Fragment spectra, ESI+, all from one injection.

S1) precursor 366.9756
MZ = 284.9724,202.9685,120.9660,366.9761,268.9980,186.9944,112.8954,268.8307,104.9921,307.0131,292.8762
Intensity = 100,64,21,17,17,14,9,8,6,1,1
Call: Likely inorganic or metal-containing ion. RT = 25 s

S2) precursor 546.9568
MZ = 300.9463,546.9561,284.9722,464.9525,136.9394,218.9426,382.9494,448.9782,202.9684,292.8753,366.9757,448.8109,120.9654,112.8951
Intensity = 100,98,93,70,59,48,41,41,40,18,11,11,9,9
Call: Likely inorganic or metal-containing ion. RT = 26 s

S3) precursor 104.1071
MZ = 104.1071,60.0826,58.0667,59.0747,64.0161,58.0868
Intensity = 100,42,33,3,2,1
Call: Composition C5H14NO+; not identified further. This scan alone may not settle the call. RT = 27 s

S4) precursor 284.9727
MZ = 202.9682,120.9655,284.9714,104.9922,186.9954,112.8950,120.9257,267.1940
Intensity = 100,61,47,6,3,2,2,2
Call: Likely inorganic or metal-containing ion. RT = 27 s

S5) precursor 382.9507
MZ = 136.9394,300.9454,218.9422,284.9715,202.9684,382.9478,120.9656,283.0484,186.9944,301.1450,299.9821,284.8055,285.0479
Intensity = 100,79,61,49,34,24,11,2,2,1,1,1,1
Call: Likely inorganic or metal-containing ion. RT = 27 s

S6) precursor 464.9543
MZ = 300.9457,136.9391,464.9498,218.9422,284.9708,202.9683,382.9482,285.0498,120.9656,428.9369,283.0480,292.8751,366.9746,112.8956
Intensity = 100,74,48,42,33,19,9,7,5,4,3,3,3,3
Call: Likely inorganic or metal-containing ion. RT = 28 s

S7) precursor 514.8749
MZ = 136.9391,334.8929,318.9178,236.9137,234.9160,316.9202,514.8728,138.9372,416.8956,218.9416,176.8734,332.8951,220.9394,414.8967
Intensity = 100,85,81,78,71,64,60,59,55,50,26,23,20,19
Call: Likely inorganic or metal-containing ion. RT = 28 s

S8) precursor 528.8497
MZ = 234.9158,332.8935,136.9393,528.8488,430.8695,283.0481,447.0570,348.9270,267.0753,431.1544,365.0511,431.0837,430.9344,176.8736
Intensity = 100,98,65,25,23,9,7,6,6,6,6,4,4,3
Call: Likely inorganic or metal-containing ion. RT = 28 s

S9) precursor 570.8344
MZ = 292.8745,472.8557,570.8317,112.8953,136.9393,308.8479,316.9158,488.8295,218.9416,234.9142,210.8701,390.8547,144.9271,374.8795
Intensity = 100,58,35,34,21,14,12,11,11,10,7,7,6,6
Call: Likely inorganic or metal-containing ion. RT = 28 s

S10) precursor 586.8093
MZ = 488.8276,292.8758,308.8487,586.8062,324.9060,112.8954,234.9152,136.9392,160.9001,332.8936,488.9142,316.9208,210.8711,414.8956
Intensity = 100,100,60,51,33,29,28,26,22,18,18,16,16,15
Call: Likely inorganic or metal-containing ion. RT = 28 s

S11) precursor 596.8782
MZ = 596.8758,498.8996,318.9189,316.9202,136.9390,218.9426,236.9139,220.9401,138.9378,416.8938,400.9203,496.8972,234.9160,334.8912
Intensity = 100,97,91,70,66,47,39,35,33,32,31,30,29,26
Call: Likely inorganic or metal-containing ion. RT = 28 s

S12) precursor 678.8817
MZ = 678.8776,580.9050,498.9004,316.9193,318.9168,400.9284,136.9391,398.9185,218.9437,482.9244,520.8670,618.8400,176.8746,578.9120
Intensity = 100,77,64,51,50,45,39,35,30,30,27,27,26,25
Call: Likely inorganic or metal-containing ion. RT = 29 s

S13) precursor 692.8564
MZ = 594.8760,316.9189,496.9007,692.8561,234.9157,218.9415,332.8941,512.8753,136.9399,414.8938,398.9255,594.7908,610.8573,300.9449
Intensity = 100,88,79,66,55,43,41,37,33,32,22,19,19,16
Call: Likely inorganic or metal-containing ion. RT = 29 s

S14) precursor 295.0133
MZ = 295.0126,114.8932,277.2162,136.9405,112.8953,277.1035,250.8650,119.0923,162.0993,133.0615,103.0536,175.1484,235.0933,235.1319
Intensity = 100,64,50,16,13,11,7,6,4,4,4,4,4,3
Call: Likely inorganic or metal-containing ion. RT = 30 s

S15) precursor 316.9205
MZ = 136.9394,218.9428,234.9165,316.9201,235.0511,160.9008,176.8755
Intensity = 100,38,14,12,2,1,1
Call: Reads as salt cluster ion (C4H9O8PNaK2+). RT = 30 s

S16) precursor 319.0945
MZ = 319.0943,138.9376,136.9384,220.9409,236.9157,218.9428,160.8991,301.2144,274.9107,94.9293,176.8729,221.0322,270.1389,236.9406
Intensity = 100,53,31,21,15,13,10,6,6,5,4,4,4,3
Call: Tentative composition C15H20KO5+. This ion alone may not settle the call. Some main peaks are unassigned, so the spectrum may be mixed. RT = 30 s

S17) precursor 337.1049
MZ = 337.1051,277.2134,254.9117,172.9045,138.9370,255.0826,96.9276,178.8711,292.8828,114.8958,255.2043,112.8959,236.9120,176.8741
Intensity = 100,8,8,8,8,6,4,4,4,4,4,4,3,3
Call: Tentative composition C18H18NaO5+. This ion alone may not settle the call. RT = 30 s

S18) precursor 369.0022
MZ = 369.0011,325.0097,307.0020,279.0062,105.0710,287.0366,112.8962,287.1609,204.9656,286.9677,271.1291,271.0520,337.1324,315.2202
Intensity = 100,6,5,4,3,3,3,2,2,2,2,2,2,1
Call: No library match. No confident formula. Losses from the precursor: CO2 to 325.0097. RT = 31 s

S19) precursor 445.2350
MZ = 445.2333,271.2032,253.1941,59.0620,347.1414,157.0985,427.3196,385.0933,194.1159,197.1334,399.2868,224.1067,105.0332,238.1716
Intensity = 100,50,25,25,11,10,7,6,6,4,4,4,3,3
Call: Composition C24H33N2O6+; not identified further. This ion alone may not settle the call. RT = 33 s

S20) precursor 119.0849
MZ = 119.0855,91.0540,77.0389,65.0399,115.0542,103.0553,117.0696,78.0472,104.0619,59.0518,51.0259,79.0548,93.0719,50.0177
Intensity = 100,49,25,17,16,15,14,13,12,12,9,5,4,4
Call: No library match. No confident formula. Losses from the precursor: C2H4 to 91.0540. By mass alone: 117.0696 C9H9+, 91.0540 C7H7+, 79.0548 C6H7+, 77.0389 C6H5+. Commonly read as 91.0540 (benzyl or tropylium), though other structures fit. RT = 35 s

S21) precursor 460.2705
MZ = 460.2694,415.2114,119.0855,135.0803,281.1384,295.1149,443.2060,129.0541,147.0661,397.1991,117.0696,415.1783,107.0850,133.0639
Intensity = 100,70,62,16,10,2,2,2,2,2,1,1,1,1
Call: Tentative composition C26H38NO6+. RT = 36 s.
Annotated peaks: 119.0855: C9H11+ | 135.0803: C9H11O+ | 281.1384: C15H21O5+ | 415.2114: C24H31O6+ (loss of C2H7N) | 460.2694: C26H38NO6+ precursor

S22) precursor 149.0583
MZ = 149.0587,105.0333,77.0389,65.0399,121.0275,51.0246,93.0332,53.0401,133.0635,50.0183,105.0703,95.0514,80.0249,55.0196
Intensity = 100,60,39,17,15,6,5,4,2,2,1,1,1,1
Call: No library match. No confident formula. Losses from the precursor: C2H4 to 121.0275. By mass alone: 77.0389 C6H5+. RT = 40 s

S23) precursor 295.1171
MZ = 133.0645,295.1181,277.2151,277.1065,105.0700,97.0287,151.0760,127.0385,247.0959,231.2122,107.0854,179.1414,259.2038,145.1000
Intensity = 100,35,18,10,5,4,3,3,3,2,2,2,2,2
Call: Tentative composition C15H19O6+. This scan alone may not settle the call. RT = 43 s.
Annotated peaks: 105.0700: C8H9+ | 133.0645: C9H9O+ | 277.1065: C15H17O5+ (loss of H2O) | 295.1181: C15H19O6+ precursor

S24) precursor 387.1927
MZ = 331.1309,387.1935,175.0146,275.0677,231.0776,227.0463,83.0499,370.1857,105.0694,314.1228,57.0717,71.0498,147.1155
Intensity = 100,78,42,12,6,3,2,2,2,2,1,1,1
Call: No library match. Ranked ion formulas (unconfirmed): C19H32O6P+ 0.10. RT = 44 s

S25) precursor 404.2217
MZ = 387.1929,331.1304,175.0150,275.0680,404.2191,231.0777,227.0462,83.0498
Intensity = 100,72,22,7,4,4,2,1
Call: Likely metal adduct ion. RT = 49 s

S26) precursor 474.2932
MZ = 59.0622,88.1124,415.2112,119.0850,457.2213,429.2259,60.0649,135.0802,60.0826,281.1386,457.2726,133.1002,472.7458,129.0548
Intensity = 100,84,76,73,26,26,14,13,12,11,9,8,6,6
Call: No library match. No confident formula. By mass alone: 133.1002 C10H13+, 129.0548 C6H9O3+, 119.0850 C9H11+, 88.1124 C5H14N+. RT = 49 s

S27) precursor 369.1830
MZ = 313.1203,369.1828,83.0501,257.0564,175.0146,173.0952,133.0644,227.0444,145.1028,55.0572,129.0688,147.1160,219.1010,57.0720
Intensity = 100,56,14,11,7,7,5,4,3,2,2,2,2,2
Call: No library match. Ranked ion formulas (unconfirmed): C19H30O5P+ 0.62. If right, neutral C19H29O5P, [M+H]+. Under C19H30O5P+: peaks explained: 313.1203 C15H22O5P+, 257.0564 C11H14O5P+, 175.0146 C6H8O4P+, 173.0952 C12H13O+, 133.0644 C9H9O+. Losses from the precursor: C4H8 to 313.1203. RT = 52 s

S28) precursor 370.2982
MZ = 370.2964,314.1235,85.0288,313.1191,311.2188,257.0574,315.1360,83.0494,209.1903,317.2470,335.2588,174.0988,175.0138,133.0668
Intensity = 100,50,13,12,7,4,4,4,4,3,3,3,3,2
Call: Composition C21H40NO4+; not identified further. RT = 53 s

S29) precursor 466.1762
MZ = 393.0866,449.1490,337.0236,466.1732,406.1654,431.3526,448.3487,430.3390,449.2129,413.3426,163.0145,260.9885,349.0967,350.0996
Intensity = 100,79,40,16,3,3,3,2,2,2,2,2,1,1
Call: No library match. Ranked ion formulas (unconfirmed): C28H24N3O4+ 0.59; C24H30NNaO5P+ 0.09. Under C28H24N3O4+: peaks explained: 449.1490 C28H21N2O4+, 393.0866 C24H13N2O4+. Losses from the precursor: NH3 to 449.1490. RT = 54 s

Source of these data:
This injection: run type: pooled QC
Dataset: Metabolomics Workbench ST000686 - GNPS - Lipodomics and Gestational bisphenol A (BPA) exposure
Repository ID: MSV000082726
